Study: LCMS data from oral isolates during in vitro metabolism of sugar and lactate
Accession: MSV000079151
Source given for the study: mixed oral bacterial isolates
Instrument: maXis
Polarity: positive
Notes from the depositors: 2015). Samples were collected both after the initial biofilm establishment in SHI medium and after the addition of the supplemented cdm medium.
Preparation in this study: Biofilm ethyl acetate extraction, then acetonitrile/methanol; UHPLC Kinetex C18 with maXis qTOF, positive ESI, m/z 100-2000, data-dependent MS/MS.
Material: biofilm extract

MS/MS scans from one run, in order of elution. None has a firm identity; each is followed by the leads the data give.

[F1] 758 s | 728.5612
172.1152 14, 415.1850 30, 416.1933 14, 587.5415 100 C39H71O3+, 588.5388 22, 589.5572 37 C39H73O3+, 590.5692 12, 591.5705 24 C39H75O3+, 726.5375 16, 728.5585 41 C41H79NO7P+ (precursor)
Result: Best ion formula, uncertain: C41H79NO7P+. Class: Glycerophospholipids.

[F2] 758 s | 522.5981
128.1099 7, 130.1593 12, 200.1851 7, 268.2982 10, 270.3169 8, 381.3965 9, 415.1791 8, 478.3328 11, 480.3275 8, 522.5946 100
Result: Best ion formula, uncertain: C36H76N+.

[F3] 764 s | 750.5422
120.9679 23 C2H2O4P+, 164.0093 18, 184.0730 85, 423.3058 18, 464.3242 19, 611.5325 32, 676.5212 19, 747.5914 29, 748.6125 97, 750.5379 100 C41H78NNaO7P+ (precursor)
Result: Best ion formula, uncertain: C41H78NNaO7P+. This ion alone may not settle the call.

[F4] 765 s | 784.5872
125.0011 6 C2H6O4P+, 146.9805 7, 184.0731 100, 185.0754 5, 360.1868 6, 599.5128 6, 780.5509 13, 781.5587 10, 782.5810 11, 784.5809 31 C44H83NO8P+ (precursor)
Result: Likely formula C44H82NO8P ([M+H]+, ion C44H83NO8P+). Class: Glycerophospholipids.

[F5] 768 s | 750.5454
164.0062 41 C2H8NNaO4P+, 184.0728 46, 185.0747 15, 477.3393 15, 589.5527 15, 609.5146 16, 747.5730 18, 747.6155 17, 748.6100 18, 750.5385 100 C41H78NNaO7P+ (precursor)
Result: Best ion formula, uncertain: C41H78NNaO7P+. This ion alone may not settle the call.

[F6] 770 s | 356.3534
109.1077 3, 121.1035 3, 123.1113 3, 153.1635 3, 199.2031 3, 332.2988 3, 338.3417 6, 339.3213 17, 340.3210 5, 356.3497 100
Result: Likely formula C22H45NO2 ([M+H]+, ion C22H46NO2+).

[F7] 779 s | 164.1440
122.0886 5, 134.0956 17 C9H12N+ (loss of C2H6), 135.1038 42, 136.1043 13, 145.0904 5, 148.1103 14 C10H14N+ (loss of CH4), 149.1182 11, 162.1001 5, 162.1298 9, 164.1424 100 C11H18N+ (precursor)
Result: Likely formula C11H17N ([M+H]+, ion C11H18N+). A better scan would help confirm this.

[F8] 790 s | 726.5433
120.9664 10 C2H2O4P+, 150.1276 21 C10H16N+, 184.0710 9, 376.3167 10, 587.5383 28 C37H72NaO3+, 588.5373 15, 589.5408 12, 683.5031 11 C37H73NaO7P+ (loss of C2H5N), 722.6392 9, 726.5358 100 C39H78NNaO7P+ (precursor)
Result: Best ion formula, uncertain: C39H78NNaO7P+. This ion alone may not settle the call.

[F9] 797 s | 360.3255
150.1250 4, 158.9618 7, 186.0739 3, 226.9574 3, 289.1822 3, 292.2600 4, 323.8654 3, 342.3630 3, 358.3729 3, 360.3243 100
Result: Ion formula C22H43NNaO+; adduct and structure open. This ion alone may not settle the call.

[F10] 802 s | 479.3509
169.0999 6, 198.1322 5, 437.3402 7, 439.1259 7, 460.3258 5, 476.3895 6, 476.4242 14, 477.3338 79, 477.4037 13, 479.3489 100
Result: Tentative formulas, best first: C27H47N2O5+ 0.09. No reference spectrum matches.

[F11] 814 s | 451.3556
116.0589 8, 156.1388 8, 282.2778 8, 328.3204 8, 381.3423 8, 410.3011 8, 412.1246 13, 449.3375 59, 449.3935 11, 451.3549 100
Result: Tentative formulas, best first: C26H47N2O4+ 0.15. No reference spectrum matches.

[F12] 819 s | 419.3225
127.1457 18, 149.0227 100 C8H5O3+, 149.0905 8, 150.0286 13, 173.1324 8 C13H17+, 187.1206 9, 227.1454 7, 275.1662 17 C17H23O3+, 417.3116 8, 419.3270 35
Result: Likely formula C26H42O4 ([M+H]+, ion C26H43O4+). A better scan would help confirm this.
Structure candidates for C26H42O4 [M+H]+, most likely first: 0.08 Diisononyl phthalate, CC(C)CCCCCCOC(=O)c1ccccc1C(=O)OCCCCCCC(C)C; 0.03 Dinonyl phthalate, CCCCCCCCCOC(=O)c1ccccc1C(=O)OCCCCCCCCC; 0.03 Di(2-nonyl) phthalate, CCCCCCCC(C)OC(=O)c1ccccc1C(=O)OC(C)CCCCCCC; 0.03 Octyl decyl phthalate, CCCCCCCCCCOC(=O)c1ccccc1C(=O)OCCCCCCCC; 0.03 bis(7-methyloctan-2-yl) benzene-1,2-dicarboxylate, CC(C)CCCCC(C)OC(=O)c1ccccc1C(=O)OC(C)CCCCC(C)C; 0.80 none of these

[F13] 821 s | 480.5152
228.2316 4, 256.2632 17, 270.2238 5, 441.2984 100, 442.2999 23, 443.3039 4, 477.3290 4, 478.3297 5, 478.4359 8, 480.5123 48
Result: Best ion formula, uncertain: C32H66NO+. Much of the strong signal is not assigned to this ion.

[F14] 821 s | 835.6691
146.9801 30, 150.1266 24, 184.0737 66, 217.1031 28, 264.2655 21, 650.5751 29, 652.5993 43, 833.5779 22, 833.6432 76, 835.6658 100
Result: Ion formula C47H93N2NaO6P+; adduct and structure open. This ion alone may not settle the call.

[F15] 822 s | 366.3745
102.0923 3, 200.2010 3, 284.2947 76 C18H38NO+ (loss of C6H10), 285.2988 14, 366.3724 100 C24H48NO+ (precursor)
Result: [M+H]+ of C24H47NO; probably N-cyclohexyloctadecanamide, CCCCCCCCCCCCCCCCCC(=O)NC1CCCCC1 or a near isomer.
Structure candidates for C24H47NO [M+H]+, most likely first: 0.75 N-cyclohexyloctadecanamide, CCCCCCCCCCCCCCCCCC(=O)NC1CCCCC1; 0.25 none of these

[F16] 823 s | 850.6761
135.1002 18 C6H15O3+, 150.1273 51 C10H16N+, 156.1388 16 C9H18NO+, 226.9438 17, 461.2552 17, 494.5636 18 C34H72N+, 847.6401 18, 848.4995 17, 848.5563 22, 850.6713 100 C48H93NNaO9+ (precursor)
Result: Likely the lipid HexCer 42:1;O3 (C48H93NO9, [M+Na]+). This ion alone may not settle the call.

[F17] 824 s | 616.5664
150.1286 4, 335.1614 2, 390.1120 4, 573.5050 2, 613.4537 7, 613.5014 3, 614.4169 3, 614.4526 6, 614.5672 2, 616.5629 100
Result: Best ion formula, uncertain: C38H75NNaO3+. This ion alone may not settle the call.

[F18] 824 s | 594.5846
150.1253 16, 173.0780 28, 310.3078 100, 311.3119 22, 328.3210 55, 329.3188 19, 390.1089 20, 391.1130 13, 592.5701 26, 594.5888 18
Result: Best ion formula, uncertain: C38H76NO3+.

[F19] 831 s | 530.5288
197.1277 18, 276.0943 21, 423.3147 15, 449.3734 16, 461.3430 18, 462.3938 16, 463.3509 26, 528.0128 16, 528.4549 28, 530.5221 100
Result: Best ion formula, uncertain: C34H69NNaO+. This ion alone may not settle the call. Much of the strong signal is not assigned to this ion.

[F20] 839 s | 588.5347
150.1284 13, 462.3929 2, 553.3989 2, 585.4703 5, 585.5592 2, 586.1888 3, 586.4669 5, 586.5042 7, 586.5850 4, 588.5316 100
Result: Best ion formula, uncertain: C36H71NNaO3+. This ion alone may not settle the call.

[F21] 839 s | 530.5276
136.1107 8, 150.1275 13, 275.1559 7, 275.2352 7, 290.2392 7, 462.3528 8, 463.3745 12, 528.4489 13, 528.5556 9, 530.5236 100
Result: Best ion formula, uncertain: C34H69NNaO+. This ion alone may not settle the call.

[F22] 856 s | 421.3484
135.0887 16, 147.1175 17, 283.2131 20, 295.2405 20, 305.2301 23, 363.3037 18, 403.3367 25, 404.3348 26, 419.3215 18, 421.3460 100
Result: Best ion formula, uncertain: C30H45O+. A better scan would help confirm this. Much of the strong signal is not assigned to this ion.

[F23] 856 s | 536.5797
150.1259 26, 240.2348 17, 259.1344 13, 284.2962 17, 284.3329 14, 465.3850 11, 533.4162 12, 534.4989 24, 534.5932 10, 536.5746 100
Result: Best ion formula, uncertain: C36H74NO+. A better scan would help confirm this.

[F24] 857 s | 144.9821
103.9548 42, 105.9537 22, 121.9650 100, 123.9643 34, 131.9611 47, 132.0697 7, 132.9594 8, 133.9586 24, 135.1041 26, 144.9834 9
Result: Likely inorganic or metal-containing ion.

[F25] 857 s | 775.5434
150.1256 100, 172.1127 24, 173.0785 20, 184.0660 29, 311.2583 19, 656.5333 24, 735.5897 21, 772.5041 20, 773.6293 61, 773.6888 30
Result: Formula: undetermined. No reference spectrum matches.

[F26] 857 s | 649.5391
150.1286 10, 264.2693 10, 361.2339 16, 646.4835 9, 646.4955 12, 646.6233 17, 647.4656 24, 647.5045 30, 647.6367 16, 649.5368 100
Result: Low-mass fragments fit 150.1286 C10H16N+. Formula: undetermined. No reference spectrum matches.

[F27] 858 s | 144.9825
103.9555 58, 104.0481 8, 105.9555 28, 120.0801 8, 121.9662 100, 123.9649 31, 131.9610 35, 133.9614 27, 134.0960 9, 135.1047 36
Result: Likely inorganic or metal-containing ion.

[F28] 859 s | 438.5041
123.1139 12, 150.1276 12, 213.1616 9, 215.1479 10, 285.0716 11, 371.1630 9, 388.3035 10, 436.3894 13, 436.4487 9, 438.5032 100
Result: Best ion formula, uncertain: C30H64N+. A better scan would help confirm this.

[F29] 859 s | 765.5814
150.1263 100 C10H16N+, 151.1320 26, 184.0706 31, 218.1122 18, 615.4365 16 C29H64N2O9P+, 727.4865 36, 762.5468 15, 763.4742 18, 763.5632 28, 765.5840 49
Result: A weak lead: PS O-34:1, C40H78NO9P, [M+NH4]+.

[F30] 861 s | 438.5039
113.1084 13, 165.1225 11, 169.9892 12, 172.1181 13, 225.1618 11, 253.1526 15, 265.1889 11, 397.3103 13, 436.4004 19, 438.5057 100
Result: Best ion formula, uncertain: C30H64N+. A better scan would help confirm this.
